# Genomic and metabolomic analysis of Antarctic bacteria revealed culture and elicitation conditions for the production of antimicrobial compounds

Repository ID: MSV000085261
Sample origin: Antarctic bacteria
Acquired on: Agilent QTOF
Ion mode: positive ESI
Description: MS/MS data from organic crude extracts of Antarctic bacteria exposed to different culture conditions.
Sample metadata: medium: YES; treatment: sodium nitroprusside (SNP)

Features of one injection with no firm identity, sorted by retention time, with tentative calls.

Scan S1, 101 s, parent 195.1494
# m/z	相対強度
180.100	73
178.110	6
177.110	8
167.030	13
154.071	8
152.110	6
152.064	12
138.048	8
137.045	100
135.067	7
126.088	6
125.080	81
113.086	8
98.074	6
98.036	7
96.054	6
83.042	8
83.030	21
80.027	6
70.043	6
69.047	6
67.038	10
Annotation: Tentative composition C11H19N2O+. A better scan would help confirm this. Much of the strong signal is not assigned to this ion.

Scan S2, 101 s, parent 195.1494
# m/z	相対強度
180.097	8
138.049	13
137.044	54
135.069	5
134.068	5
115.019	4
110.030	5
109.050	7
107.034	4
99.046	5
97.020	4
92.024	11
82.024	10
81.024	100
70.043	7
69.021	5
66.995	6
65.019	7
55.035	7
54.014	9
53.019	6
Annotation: Composition C11H19N2O+; not identified further. A better scan would help confirm this. Much of the strong signal is not assigned to this ion.

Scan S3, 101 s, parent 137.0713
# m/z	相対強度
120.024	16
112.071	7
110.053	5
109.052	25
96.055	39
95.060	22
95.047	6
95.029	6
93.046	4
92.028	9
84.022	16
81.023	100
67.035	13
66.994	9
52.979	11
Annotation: Tentative composition C7H9N2O+. A better scan would help confirm this.

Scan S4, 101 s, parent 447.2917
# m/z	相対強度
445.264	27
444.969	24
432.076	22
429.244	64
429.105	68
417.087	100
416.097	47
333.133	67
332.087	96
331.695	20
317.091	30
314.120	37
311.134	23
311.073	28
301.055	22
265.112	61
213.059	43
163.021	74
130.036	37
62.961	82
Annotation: Composition C21H44NaO8+; not identified further. This ion alone may not settle the call.

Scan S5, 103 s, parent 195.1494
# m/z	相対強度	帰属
167.072	25
144.044	18
137.071	95	C7H9N2O+ (loss of C4H10)
130.067	40
128.050	19
126.109	18
109.077	54	C6H9N2+ (loss of C5H10O)
102.048	21
102.030	32
92.057	48
91.053	77	C7H7+
81.057	33
81.047	80
80.049	39	C5H6N+
79.055	25	C6H7+
77.037	100	C6H5+
68.034	35
67.041	23
67.029	17	C3H3N2+
62.017	17
57.069	20	C4H9+
53.039	17	C4H5+
Annotation: Composition C11H19N2O+; not identified further. A better scan would help confirm this.

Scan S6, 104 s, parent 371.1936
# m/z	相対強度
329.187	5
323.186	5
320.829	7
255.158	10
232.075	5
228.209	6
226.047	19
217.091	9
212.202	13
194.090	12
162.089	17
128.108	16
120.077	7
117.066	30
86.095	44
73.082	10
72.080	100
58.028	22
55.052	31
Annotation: Fragments with one fitting formula: 128.108 C7H14NO+, 86.095 C5H12N+, 72.080 C4H10N+, 58.028 C2H4NO+. Commonly read as 86.095 (leucine or isoleucine immonium), though other structures fit.

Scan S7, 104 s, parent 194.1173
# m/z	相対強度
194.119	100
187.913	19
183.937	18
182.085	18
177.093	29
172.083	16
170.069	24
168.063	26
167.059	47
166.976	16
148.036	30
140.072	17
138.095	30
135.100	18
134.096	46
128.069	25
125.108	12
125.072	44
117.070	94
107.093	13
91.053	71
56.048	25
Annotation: Precursor loses C2H4O2 to 134.096. Fragments with one fitting formula: 125.108 C7H13N2+, 117.070 C9H9+, 56.048 C3H6N+.

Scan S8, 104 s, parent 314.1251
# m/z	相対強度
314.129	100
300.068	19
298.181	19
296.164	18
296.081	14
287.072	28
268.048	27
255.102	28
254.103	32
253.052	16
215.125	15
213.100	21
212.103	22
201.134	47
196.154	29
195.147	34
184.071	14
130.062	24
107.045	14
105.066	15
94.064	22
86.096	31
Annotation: Precursor loses C2H4O2 to 254.103. Fragments with one fitting formula: 86.096 C5H12N+.

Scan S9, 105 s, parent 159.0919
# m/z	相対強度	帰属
159.091	100	precursor
82.045	3
81.045	47	C4H5N2+ (loss of C6H6)
Annotation: Tentatively 5-benzyl-1H-imidazole, c1ccc(Cc2cnc[nH]2)cc1 (C10H10N2, [M+H]+). Likely class: Benzene and substituted derivatives. A better scan would help confirm this.
Possible structures for C10H10N2 [M+H]+ (probability): 5-benzyl-1H-imidazole, c1ccc(Cc2cnc[nH]2)cc1, p=0.58; not listed, p=0.42

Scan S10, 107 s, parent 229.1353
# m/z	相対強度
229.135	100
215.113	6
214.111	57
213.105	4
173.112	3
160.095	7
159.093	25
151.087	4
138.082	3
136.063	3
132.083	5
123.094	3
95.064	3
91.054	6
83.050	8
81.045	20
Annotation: Fragments with one fitting formula: 91.054 C7H7+, 83.050 C5H7O+, 81.045 C4H5N2+.

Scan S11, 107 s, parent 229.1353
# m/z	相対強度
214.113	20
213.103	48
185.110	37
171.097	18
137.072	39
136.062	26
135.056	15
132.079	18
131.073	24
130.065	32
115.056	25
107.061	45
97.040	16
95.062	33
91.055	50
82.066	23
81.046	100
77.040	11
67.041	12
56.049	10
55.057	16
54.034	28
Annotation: Tentative formulas, best first: C11H21N2OS+ (69% of fragment height). Fragments with one fitting formula: 130.065 C9H8N+, 97.040 C4H5N2O+, 82.066 C5H8N+, 81.046 C4H5N2+, 56.049 C3H6N+, 54.034 C3H4N+. Commonly read as 130.065 (indole methylene), though other structures fit.

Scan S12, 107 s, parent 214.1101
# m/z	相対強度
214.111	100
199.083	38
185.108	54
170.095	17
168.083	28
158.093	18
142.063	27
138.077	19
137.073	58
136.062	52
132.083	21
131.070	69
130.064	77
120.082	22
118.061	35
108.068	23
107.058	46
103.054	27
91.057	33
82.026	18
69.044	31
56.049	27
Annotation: Precursor loses C6H6 to 136.062. Fragments with one fitting formula: 69.044 C3H5N2+, 56.049 C3H6N+.

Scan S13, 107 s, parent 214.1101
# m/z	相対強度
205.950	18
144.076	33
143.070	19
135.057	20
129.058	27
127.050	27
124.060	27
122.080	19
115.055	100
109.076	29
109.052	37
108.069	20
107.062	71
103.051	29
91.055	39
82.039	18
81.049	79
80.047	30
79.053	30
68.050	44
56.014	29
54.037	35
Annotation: Fragments with one fitting formula: 122.080 C4H12NO3+, 109.076 C6H9N2+, 68.050 C4H6N+, 56.014 C2H2NO+.

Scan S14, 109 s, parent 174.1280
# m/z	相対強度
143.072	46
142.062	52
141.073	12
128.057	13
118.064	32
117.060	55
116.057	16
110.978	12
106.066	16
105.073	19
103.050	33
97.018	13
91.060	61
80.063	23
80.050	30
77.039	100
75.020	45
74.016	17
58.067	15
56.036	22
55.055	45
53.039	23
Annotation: Tentative composition C12H16N+. Much of the strong signal is not assigned to this ion.

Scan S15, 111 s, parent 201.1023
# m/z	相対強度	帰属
201.103	100	precursor
173.105	6	C11H13N2+ (loss of CO)
146.103	1
132.083	3
128.065	1
124.061	1
123.055	7	C6H7N2O+ (loss of C6H6)
116.058	1
115.058	1
105.031	1
104.049	1	C7H6N+ (loss of C5H7NO)
103.057	1
96.066	2
95.060	14	C5H7N2+
92.057	1
91.054	19	C7H7+
86.095	2
82.054	1
80.050	1	C5H6N+
68.049	1	C4H6N+
67.042	1
65.038	1	C5H5+
Annotation: Likely formula C12H12N2O ([M+H]+, ion C12H13N2O+). A better scan would help confirm this.

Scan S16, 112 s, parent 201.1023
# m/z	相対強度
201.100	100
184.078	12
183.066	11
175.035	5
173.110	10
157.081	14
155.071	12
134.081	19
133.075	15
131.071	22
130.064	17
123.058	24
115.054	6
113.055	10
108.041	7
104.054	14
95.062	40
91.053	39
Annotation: Likely formula C12H12N2O ([M+H]+, ion C12H13N2O+).

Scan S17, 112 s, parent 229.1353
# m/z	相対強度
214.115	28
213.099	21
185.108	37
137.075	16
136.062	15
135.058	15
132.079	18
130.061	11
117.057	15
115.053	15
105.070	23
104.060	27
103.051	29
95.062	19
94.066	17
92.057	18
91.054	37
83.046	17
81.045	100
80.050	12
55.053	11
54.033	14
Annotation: Fragments with one fitting formula: 105.070 C8H9+, 94.066 C6H8N+, 81.045 C4H5N2+, 80.050 C5H6N+, 55.053 C4H7+, 54.033 C3H4N+.

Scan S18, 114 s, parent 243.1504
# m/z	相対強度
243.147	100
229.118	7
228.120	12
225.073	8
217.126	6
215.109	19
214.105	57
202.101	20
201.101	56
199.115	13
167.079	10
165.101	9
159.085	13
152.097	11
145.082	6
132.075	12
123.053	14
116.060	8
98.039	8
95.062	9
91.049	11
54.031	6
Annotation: Tentative composition C15H19N2O+. A better scan would help confirm this. Much of the strong signal is not assigned to this ion.

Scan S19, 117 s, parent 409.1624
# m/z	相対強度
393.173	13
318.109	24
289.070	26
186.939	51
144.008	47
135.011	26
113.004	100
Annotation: Tentative composition C22H26NaO6+. A better scan would help confirm this.

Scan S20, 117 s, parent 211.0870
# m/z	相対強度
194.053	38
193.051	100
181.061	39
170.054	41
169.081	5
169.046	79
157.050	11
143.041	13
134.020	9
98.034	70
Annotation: Composition C13H11N2O+; not identified further. A better scan would help confirm this.

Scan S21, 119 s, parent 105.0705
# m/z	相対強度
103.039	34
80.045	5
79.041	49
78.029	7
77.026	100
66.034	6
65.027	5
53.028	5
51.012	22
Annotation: Tentative composition C8H9+. A better scan would help confirm this. Much of the strong signal is not assigned to this ion.

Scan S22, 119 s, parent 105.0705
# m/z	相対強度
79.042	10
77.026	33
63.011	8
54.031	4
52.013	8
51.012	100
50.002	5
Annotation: Tentative composition C8H9+. Much of the strong signal is not assigned to this ion.
